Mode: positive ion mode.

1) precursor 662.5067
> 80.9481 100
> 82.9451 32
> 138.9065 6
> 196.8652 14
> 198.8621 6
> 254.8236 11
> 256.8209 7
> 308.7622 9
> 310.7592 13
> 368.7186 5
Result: Likely inorganic or metal-containing ion. (p = 0.65). tR 0.3 min.

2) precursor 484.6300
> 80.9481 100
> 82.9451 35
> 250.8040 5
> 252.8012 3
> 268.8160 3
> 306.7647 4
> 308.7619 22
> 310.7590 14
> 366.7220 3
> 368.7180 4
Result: Likely inorganic or metal-containing ion. (p = 0.80). tR 0.4 min.

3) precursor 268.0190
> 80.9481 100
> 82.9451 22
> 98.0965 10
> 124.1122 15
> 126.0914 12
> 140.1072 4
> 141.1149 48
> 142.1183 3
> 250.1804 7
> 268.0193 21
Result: Unknown. tR 0.6 min.

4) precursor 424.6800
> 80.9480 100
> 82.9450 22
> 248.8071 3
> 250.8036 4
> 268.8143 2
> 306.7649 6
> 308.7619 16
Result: Likely inorganic or metal-containing ion. (p = 0.80). tR 0.6 min.

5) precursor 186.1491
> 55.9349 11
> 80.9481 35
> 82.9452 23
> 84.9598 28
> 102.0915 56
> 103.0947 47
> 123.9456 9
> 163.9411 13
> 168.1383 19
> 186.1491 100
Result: The ion is C10H20NO2+. tR 0.6 min.

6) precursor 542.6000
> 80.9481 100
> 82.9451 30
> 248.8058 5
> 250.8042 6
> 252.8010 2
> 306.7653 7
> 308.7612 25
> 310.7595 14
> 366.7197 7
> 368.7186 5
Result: Likely inorganic or metal-containing ion. (p = 0.65). tR 0.7 min.

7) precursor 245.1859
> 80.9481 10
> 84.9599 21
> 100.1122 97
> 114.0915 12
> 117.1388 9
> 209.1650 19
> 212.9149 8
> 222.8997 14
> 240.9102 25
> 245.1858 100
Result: C12H25N2O3+; most likely C12H24N2O3 as [M+H]+. No structure assigned. (p = 0.86). tR 0.7 min.
Peaks:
  245.1858 C12H25N2O3+ precursor
  209.1650 C12H21N2O+ (2 H2O lost)
  117.1388 C6H17N2+
  114.0915 C6H12NO+
  100.1122 C6H14N+

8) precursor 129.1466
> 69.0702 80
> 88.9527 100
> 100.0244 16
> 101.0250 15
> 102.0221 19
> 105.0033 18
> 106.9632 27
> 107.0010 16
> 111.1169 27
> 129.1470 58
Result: Not annotated. tR 0.7 min.

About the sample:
Source given for the study: environmental samples
Acquired on: Q Exactive
Preparation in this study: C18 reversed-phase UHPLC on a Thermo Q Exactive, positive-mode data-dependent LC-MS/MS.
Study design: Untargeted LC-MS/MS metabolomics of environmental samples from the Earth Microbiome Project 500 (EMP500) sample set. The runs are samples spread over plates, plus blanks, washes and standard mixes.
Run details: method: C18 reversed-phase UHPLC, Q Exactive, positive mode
Project: EMP 500 Metabolomics
